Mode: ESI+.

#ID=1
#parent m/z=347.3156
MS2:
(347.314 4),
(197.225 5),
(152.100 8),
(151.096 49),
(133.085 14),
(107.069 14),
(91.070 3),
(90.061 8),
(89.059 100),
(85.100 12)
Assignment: Tentatively 2-[2-(2-tetradecoxyethoxy)ethoxy]ethanol, CCCCCCCCCCCCCCOCCOCCOCCO or a related isomer (C20H42O4, [M+H]+). Likely class: Organooxygen compounds. Elutes at 379 s.
Ranked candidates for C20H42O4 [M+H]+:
- 70% 2-[2-(2-tetradecoxyethoxy)ethoxy]ethanol, CCCCCCCCCCCCCCOCCOCCOCCO
- 30% something else
Peak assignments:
- 85.100 C6H13+
- 151.096 C6H15O4+
- 197.225 C14H29+
- 347.314 precursor

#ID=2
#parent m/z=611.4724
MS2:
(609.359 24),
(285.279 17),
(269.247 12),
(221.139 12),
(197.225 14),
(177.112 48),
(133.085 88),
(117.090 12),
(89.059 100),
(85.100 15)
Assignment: Tentatively CCCCCCCCCCCCCCOCCOCCOCCOCCOCCOCCOCCOCCOCCO or a related isomer (C32H66O10, [M+H]+). Likely class: Organooxygen compounds. Elutes at 370 s.
Ranked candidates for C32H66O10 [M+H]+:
- 40% CCCCCCCCCCCCCCOCCOCCOCCOCCOCCOCCOCCOCCOCCO
- 60% something else
Peak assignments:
- 85.100 C6H13+
- 89.059 C4H9O2+
- 117.090 C6H13O2+
- 133.085 C6H13O3+
- 177.112 C8H17O4+
- 197.225 C14H29+
- 269.247 C17H33O2+

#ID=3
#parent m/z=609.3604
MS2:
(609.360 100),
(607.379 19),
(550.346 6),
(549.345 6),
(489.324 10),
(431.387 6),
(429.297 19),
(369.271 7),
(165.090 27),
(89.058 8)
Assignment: No formula scored well. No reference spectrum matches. Elutes at 359 s.

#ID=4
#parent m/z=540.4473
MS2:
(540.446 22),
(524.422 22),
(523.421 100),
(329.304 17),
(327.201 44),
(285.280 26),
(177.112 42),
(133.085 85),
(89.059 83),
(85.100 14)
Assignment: The ion is C28H62NO8+. This ion alone may not settle the call. Elutes at 373 s.
Peak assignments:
- 85.100 C6H13+
- 540.446 precursor

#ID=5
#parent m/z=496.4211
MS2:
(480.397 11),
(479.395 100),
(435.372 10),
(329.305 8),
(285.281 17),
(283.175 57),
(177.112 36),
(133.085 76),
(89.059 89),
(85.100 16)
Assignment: The ion is C26H58NO7+. Likely class: Organooxygen compounds. Elutes at 375 s.
Peak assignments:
- 85.100 C6H13+

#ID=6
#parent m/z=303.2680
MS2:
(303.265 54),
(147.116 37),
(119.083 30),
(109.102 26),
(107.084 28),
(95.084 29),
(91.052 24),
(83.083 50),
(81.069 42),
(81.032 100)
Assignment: Tentative composition C21H35O+. This scan alone may not settle the call. Elutes at 378 s.
Peak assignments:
- 81.032 C5H5O+
- 81.069 C6H9+
- 95.084 C7H11+
- 107.084 C8H11+
- 147.116 C11H15+
- 303.265 precursor

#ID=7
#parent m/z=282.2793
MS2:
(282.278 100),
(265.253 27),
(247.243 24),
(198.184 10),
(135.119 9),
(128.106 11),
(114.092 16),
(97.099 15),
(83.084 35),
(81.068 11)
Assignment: Ion C18H36NO+, likely [M+H]+ of C18H35NO; structure open. Elutes at 376 s.

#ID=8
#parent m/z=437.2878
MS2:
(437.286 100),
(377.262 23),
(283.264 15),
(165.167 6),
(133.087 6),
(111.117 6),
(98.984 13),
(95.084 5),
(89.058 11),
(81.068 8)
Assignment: Tentative composition C23H42NaO6+. This scan alone may not settle the call. Elutes at 382 s.

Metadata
Organism: Homo sapiens
MS platform: maXis
Preparation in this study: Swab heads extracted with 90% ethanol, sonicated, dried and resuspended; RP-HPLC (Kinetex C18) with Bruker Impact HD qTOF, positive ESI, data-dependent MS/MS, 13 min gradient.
Extract: 90% ethanol
Method: RP C18 LC-MS/MS positive, maXis qTOF
Material: feces (swab extract)
Data set: AMG 500 antibiotics 09222016
